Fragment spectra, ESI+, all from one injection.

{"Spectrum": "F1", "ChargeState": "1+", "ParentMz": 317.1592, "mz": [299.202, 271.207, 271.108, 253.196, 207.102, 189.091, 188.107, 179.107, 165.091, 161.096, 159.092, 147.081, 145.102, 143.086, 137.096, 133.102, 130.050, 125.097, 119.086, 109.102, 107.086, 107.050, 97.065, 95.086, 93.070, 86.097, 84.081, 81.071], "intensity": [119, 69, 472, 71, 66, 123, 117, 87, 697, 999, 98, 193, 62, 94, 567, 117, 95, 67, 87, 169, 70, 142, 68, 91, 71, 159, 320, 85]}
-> Mass differences fit C6H12O6 to 137.096. Low-mass fragments fit 159.092 C10H11N2+, 145.102 C11H13+, 143.086 C11H11+, 133.102 C10H13+, 130.050 C5H8NO3+, 125.097 C8H13O+, 119.086 C9H11+, 109.102 C8H13+, 107.086 C8H11+, 107.050 C7H7O+, 97.065 C6H9O+, 95.086 C7H11+, 93.070 C7H9+, 86.097 C5H12N+, 84.081 C5H10N+, 81.071 C6H9+. Often a marker: 86.097 (leucine or isoleucine immonium), 84.081 (lysine or pipecolate immonium); isomers are possible. No formula scored well. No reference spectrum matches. RT = 625 s

{"Spectrum": "F2", "ParentMz": 178.0862, "mz": [178.087, 161.097, 150.092, 149.133, 143.107, 137.060, 136.120, 135.117, 133.102, 125.096, 122.105, 121.102, 119.086, 117.058, 109.102, 108.089, 107.086, 105.070, 97.102, 96.089, 95.086, 93.071, 91.055, 83.086, 81.071, 79.055, 69.071, 55.055], "intensity": [999, 31, 912, 75, 115, 52, 46, 134, 33, 182, 203, 669, 79, 45, 84, 108, 482, 38, 136, 65, 291, 112, 39, 130, 102, 48, 113, 42], "annotation": ["C10H12NO2+ precursor", "", "C9H12NO+ (CO lost)", "", "", "C8H9O2+ (C2H3N lost)", "", "", "", "", "", "", "C9H11+ (CHNO2 lost)", "", "", "", "C8H11+ (C2HNO2 lost)", "C8H9+ (C2H3NO2 lost)", "", "", "C7H11+ (C3HNO2 lost)", "C7H9+ (C3H3NO2 lost)", "C7H7+ (C3H5NO2 lost)", "", "C6H9+ (C4H3NO2 lost)", "C6H7+ (C4H5NO2 lost)", "C5H9+", "C4H7+"]}
-> C10H12NO2+; most likely C10H11NO2 as [M+H]+. No structure assigned. RT = 629 s

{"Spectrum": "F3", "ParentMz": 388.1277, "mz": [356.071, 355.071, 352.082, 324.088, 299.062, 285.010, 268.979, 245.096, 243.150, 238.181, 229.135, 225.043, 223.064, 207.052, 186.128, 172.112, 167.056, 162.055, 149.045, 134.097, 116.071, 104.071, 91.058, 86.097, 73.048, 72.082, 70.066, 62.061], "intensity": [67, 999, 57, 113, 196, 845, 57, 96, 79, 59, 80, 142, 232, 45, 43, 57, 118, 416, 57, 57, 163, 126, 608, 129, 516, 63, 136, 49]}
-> Likely siloxane background ion. RT = 635 s

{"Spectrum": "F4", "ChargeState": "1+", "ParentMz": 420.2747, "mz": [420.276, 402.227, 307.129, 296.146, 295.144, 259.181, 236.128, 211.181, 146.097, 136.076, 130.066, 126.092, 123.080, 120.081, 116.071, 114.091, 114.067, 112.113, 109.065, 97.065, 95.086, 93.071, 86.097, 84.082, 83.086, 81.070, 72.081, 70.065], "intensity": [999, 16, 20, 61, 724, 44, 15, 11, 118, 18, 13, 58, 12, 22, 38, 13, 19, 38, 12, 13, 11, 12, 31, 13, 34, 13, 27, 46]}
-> Best ion formula, uncertain: C24H38NO5+. RT = 640 s

{"Spectrum": "F5", "ChargeState": "1+", "ParentMz": 280.1288, "mz": [280.129, 262.120, 235.128, 234.124, 216.102, 199.112, 183.077, 166.087, 165.066, 155.082, 150.027, 149.024, 139.076, 137.071, 137.060, 135.081, 123.081, 120.081, 101.060, 99.045, 97.065, 95.086, 95.050, 83.050, 70.066, 69.071, 59.050, 57.071], "intensity": [55, 76, 27, 999, 29, 16, 101, 18, 109, 38, 41, 82, 17, 25, 20, 20, 33, 123, 32, 18, 58, 16, 16, 19, 82, 16, 17, 16], "annotation": ["C13H18N3O4+ precursor", "C13H16N3O3+ (H2O lost)", "", "C12H16N3O2+ (CH2O2 lost)", "", "", "C8H11N2O3+ (C5H7NO lost)", "", "C8H9N2O2+", "", "", "C8H5O3+", "", "", "", "", "", "C8H10N+", "", "", "C6H9O+", "", "", "", "C4H8N+", "", "", ""]}
-> Best ion formula, uncertain: C13H18N3O4+. RT = 645 s.
Possible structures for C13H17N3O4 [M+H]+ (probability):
  Cc1nn(C)c(=O)c(C(=O)N2CCCC2C(=O)O)c1C: 0.30
  none of these: 0.70

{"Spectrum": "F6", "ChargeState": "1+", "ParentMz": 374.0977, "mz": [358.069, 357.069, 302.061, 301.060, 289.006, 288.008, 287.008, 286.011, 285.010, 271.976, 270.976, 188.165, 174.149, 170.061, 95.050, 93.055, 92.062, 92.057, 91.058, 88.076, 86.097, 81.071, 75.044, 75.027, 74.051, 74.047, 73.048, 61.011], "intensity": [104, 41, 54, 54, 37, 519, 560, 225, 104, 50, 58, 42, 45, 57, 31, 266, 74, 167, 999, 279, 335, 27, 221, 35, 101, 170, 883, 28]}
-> Low-mass fragments fit 93.055 C3H9O3+, 88.076 C4H10NO+, 86.097 C5H12N+, 75.044 C3H7O2+. Often a marker: 86.097 (leucine or isoleucine immonium); isomers are possible. No formula scored well. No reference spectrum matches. RT = 652 s

{"Spectrum": "F7", "ChargeState": "1+", "ParentMz": 400.1026, "mz": [400.103, 364.082, 354.098, 340.082, 338.103, 336.087, 327.075, 320.092, 310.108, 308.092, 296.092, 294.077, 292.097, 290.082, 282.113, 282.076, 281.069, 264.102, 250.087, 236.155, 235.153, 234.149, 216.139, 192.139, 176.107, 116.071, 72.082, 70.066], "intensity": [359, 130, 451, 118, 684, 214, 153, 279, 240, 297, 72, 85, 342, 206, 79, 135, 177, 210, 74, 293, 599, 999, 73, 84, 105, 171, 151, 110], "annotation": ["C20H18NO8+ precursor", "C20H14NO6+ (2 H2O lost)", "C19H16NO6+ (CH2O2 lost)", "C18H14NO6+ (C2H4O2 lost)", "C19H16NO5+ (CH2O3 lost)", "C19H14NO5+ (CH2O2 + H2O lost)", "C17H13NO6+•", "C19H14NO4+ (CH4O4 lost)", "C18H16NO4+ (C2H2O4 lost)", "C18H14NO4+ (C2H4O4 lost)", "C17H14NO4+", "C17H12NO4+", "C18H14NO3+", "C18H12NO3+", "C17H16NO3+", "C16H12NO4+", "C16H11NO4+•", "C17H14NO2+", "C16H12NO2+", "", "", "", "", "", "", "C5H10NO2+", "C4H10N+", "C4H8N+"]}
-> C20H18NO8+; most likely C20H17NO8 as [M+H]+. No structure assigned. RT = 659 s

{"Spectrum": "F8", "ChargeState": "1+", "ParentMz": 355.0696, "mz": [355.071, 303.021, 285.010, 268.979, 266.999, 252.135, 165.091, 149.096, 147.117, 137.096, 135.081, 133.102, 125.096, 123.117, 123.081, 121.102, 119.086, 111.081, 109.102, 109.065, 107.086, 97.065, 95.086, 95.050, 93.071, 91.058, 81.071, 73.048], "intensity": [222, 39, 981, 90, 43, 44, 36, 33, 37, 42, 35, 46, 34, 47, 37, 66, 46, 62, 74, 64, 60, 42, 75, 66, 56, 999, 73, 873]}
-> Likely siloxane background ion. RT = 663 s

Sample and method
Sample origin: Mus musculus
MS platform: Q-Exactive
Study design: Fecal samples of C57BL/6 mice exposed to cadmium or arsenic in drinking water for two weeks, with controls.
Run details: time: 2 weeks exposure; strain: C57BL/6; method: nanoLC Q-Exactive positive DDA; material: feces; medium: drinking water
Study: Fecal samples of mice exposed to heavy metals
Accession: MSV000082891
